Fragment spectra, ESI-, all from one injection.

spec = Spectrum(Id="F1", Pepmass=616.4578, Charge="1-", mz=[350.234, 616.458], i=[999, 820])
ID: Best ion formula, uncertain: C34H66NO6S-. (p = 0.64). Retention 6.8 min. Energy setting: 25.
Possible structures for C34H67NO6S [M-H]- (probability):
- CC(C)CCCCCCCC=CCCC(O)CC(=O)NC(CS(=O)(=O)O)C(O)CCCCCCCCCCCC(C)C, p=22%
- Flavocristamide A, CC(C)CCCCCCCCCC=CC(O)C(CS(=O)(=O)O)NC(=O)CC(O)CCCCCCCCCCCC(C)C, p=4%
- CCCCCCCCCCCCCC=CC(O)C(CS(=O)(=O)O)NC(=O)C(O)CCCCCCCCCCCCCC, p=4%
- CCCCCCCCC=CC(O)C(CS(=O)(=O)O)NC(=O)C(O)CCCCCCCCCCCCCCCCCCC, p=3%
- something else, p=67%
Peaks:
- 616.458: precursor
- 350.234: C17H36NO4S-

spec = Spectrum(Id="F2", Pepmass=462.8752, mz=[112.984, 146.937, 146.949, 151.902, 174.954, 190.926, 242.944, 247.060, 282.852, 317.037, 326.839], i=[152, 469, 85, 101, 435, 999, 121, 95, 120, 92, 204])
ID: Likely inorganic or metal-containing ion. (p = 0.80). Retention 6.8 min. Energy setting: 25.

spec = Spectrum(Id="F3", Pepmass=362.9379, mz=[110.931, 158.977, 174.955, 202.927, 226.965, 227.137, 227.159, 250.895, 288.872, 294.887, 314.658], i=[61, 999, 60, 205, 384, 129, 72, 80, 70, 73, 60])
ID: Likely inorganic or metal-containing ion. (p = 0.80). Retention 6.8 min. Energy setting: 25.

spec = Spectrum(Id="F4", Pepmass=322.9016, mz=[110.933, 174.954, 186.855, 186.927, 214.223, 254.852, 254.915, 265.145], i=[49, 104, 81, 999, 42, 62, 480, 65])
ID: Likely inorganic or metal-containing ion. (p = 0.80). Retention 6.8 min. Energy setting: 25.

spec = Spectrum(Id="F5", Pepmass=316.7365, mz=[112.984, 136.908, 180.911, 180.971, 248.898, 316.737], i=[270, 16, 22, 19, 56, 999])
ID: Likely inorganic or metal-containing ion. (p = 0.80) The spectrum may be mixed. Retention 6.8 min. Energy setting: 25.

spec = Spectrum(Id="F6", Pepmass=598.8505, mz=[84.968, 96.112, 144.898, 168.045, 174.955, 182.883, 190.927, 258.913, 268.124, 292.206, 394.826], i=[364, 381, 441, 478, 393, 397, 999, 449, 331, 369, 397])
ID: Likely inorganic or metal-containing ion. (p = 0.65). Retention 6.8 min. Energy setting: 25.

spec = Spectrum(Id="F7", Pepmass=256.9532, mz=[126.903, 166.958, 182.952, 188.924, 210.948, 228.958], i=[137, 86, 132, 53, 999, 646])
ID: Likely inorganic or metal-containing ion. (p = 0.80). Retention 6.8 min. Energy setting: 25.

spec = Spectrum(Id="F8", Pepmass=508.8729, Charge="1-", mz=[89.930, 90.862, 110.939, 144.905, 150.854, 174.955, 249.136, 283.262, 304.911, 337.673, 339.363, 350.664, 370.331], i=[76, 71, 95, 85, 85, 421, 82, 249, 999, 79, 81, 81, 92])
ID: Likely inorganic or metal-containing ion. A better scan would help confirm this. (p = 0.78). Retention 6.8 min. Energy setting: 25.

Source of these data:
Source: Mus musculus
MS platform: Thermo Q Exactive Plus Orbitrap
Study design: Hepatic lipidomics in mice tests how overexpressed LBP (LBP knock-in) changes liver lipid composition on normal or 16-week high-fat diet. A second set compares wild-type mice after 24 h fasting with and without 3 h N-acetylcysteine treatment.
Time: 16 weeks
Genotype: wild type
Treatment: high-fat diet
Method: negative mode, reversed phase C18
Material: liver
Data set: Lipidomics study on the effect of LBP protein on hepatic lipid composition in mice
